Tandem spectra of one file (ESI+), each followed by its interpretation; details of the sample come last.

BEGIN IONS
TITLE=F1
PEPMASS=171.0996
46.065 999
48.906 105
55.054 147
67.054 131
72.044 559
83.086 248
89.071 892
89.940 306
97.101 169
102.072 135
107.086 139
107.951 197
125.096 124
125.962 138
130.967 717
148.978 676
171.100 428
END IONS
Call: Composition C7H16NaO3+; not identified further. This ion alone may not settle the call. Some main peaks are unassigned, so the spectrum may be mixed. RT 3.9 min. Energy setting: 30.

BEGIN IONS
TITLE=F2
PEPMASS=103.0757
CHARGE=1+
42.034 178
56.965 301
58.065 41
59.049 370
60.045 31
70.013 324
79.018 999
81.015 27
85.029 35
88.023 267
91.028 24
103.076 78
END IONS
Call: Best ion formula, uncertain: C5H11O2+. Possibly formed in the source. Some main peaks are unassigned, so the spectrum may be mixed. RT 3.9 min. Energy setting: 30.

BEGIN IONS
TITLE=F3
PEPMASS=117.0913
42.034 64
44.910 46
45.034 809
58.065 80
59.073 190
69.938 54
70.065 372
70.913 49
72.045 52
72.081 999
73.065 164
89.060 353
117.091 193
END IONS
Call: Neutral losses: C2H4 to 89.060. By mass alone: 89.060 C4H9O2+, 73.065 C4H9O+, 72.081 C4H10N+, 72.045 C3H6NO+, 70.065 C4H8N+, 58.065 C3H8N+, 45.034 C2H5O+, 42.034 C2H4N+. Possible markers: 89.060 (polyethylene glycol unit), 70.065 (proline immonium). No confident formula. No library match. RT 3.9 min. Energy setting: 30.

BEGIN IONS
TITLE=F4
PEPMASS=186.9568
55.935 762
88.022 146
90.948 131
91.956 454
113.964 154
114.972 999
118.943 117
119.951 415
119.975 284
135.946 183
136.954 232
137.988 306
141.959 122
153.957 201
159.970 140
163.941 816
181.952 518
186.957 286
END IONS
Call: Likely inorganic or metal-containing ion. Estimated probability 0.80. RT 3.9 min. Energy setting: 30.

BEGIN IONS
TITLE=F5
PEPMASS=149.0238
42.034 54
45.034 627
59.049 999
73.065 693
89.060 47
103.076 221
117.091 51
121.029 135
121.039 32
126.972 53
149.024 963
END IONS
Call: Composition C8H5O3+; not identified further. This scan alone may not settle the call. Some main peaks are unassigned, so the spectrum may be mixed. The spectrum may be mixed. RT 3.9 min. Energy setting: 30.

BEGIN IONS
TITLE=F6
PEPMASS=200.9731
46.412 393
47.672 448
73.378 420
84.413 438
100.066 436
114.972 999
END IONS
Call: Likely inorganic or metal-containing ion. This scan alone may not settle the call. Estimated probability 0.78. RT 3.9 min. Energy setting: 30.

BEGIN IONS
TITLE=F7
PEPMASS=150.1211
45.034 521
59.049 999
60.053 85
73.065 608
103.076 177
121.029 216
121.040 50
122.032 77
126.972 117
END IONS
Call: C7H17O3+; most likely C7H16O3 as [M+H]+. No structure assigned. Likely class: Organooxygen compounds. What was isolated is the M+1 isotope of that ion. Estimated probability 0.92. The spectrum may be mixed. RT 3.9 min. Energy setting: 30.

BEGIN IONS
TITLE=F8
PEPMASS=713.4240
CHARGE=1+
81.070 41 C6H9+
84.081 103 C5H10N+
115.040 42 C5H7O3+
123.117 204 C9H15+
159.066 88 C7H11O4+
166.159 47 C11H20N+
202.109 48 C9H16NO4+
216.124 999 C10H18NO4+
217.127 63
242.140 63 C12H20NO4+
285.183 85
298.202 210 C16H28NO4+
324.219 22
499.302 88 C25H43N2O8+
713.426 35 C36H61N2O12+ precursor
END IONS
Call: Best ion formula, uncertain: C36H61N2O12+. Estimated probability 0.67. RT 4.0 min. Energy setting: 30.

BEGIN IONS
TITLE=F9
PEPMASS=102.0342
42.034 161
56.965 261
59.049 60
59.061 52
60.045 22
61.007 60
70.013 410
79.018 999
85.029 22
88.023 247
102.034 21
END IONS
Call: No confident formula. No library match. RT 4.0 min. Energy setting: 30.

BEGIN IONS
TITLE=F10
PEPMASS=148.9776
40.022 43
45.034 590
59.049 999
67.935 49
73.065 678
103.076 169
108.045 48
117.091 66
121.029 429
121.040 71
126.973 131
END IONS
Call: No confident formula. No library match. The spectrum may be mixed. RT 4.0 min. Energy setting: 30.

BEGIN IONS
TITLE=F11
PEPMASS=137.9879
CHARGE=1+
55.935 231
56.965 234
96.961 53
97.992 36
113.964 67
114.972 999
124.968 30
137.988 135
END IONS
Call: Likely inorganic or metal-containing ion. Estimated probability 0.80. RT 4.0 min. Energy setting: 30.

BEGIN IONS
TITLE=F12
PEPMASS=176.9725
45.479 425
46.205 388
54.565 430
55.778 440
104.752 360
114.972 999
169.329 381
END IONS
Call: Likely inorganic or metal-containing ion. This scan alone may not settle the call. Estimated probability 0.78. RT 4.0 min. Energy setting: 30.

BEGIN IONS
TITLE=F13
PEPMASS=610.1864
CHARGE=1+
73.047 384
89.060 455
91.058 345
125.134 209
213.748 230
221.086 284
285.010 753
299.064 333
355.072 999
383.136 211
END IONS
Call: Likely siloxane background ion. This scan alone may not settle the call. Estimated probability 0.93. RT 4.0 min. Energy setting: 30.

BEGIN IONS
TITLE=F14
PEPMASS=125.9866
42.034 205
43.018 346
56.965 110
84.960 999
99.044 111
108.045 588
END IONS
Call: Likely inorganic or metal-containing ion. Estimated probability 0.80. RT 4.0 min. Energy setting: 30.

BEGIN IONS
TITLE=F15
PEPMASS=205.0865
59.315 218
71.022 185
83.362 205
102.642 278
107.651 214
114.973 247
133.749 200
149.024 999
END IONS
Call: Composition C12H13O3+; not identified further. Some main peaks are unassigned, so the spectrum may be mixed. RT 4.0 min. Energy setting: 30.

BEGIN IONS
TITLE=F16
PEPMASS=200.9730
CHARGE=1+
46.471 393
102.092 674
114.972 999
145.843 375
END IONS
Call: Likely inorganic or metal-containing ion. This scan alone may not settle the call. Estimated probability 0.78. RT 4.0 min. Energy setting: 30.

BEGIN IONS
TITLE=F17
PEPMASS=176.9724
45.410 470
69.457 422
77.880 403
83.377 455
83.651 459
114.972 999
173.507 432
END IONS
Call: Likely inorganic or metal-containing ion. This scan alone may not settle the call. Estimated probability 0.78. RT 4.0 min. Energy setting: 30.

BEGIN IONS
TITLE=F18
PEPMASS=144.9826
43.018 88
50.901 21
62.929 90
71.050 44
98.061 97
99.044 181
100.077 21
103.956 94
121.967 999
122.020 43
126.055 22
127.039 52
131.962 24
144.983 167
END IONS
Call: Likely inorganic or metal-containing ion. Estimated probability 0.80. RT 4.1 min. Energy setting: 30.

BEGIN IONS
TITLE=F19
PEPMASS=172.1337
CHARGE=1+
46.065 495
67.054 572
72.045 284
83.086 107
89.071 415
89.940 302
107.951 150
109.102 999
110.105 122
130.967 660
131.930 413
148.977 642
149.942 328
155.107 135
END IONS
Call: Composition C9H18NO2+; not identified further. Some main peaks are unassigned, so the spectrum may be mixed. RT 4.1 min. Energy setting: 30.

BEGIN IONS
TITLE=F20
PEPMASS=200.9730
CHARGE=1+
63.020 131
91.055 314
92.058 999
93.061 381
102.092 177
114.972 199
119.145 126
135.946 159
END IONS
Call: Neutral losses: C3H2O3 to 114.972. No confident formula. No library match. RT 4.1 min. Energy setting: 30.

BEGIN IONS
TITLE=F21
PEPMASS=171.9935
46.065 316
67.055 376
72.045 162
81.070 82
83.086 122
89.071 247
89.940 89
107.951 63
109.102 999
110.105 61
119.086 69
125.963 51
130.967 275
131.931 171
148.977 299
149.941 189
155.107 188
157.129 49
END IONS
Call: Likely inorganic or metal-containing ion. This scan alone may not settle the call. Estimated probability 0.78. The spectrum may be mixed. RT 4.1 min. Energy setting: 30.

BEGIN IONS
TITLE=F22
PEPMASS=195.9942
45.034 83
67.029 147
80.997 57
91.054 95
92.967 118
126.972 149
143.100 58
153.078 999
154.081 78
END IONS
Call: No confident formula. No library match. RT 4.1 min. Energy setting: 30.

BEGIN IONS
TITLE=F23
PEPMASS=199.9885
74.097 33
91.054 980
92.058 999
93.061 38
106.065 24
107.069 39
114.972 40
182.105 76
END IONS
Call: Probably not a sample metabolite as such: iron adduct ion, FeC5H8N2O3+. This scan alone may not settle the call. Estimated probability 0.93. The spectrum may be mixed. RT 4.1 min. Energy setting: 30.

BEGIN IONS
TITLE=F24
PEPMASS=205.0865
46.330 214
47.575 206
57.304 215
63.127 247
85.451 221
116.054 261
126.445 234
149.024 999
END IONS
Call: Composition C12H13O3+; not identified further. This scan alone may not settle the call. Some main peaks are unassigned, so the spectrum may be mixed. RT 4.1 min. Energy setting: 30.

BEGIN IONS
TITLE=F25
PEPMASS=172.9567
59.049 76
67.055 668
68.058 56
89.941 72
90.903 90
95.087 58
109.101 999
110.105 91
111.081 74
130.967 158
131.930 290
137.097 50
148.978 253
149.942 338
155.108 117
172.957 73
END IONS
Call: Likely inorganic or metal-containing ion. This scan alone may not settle the call. Estimated probability 0.78. The spectrum may be mixed. RT 4.1 min. Energy setting: 30.

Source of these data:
Source: Acinetobacter johnsonii
Mass spectrometer: Thermo Orbitrap Exploris 120
Study design: Psychrophilic and thermophilic bacterial isolates from raw cow milk were re-inoculated into sterilized milk to profile their metabolites. The study asks how the two groups differ in metabolic signatures relevant to milk spoilage and safety. Each isolate has one run per ion mode.
Strain: isolate F22
Treatment: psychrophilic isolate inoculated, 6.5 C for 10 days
Group: psychrophile
Method: positive ion mode
Material: sterilized milk culture
Project: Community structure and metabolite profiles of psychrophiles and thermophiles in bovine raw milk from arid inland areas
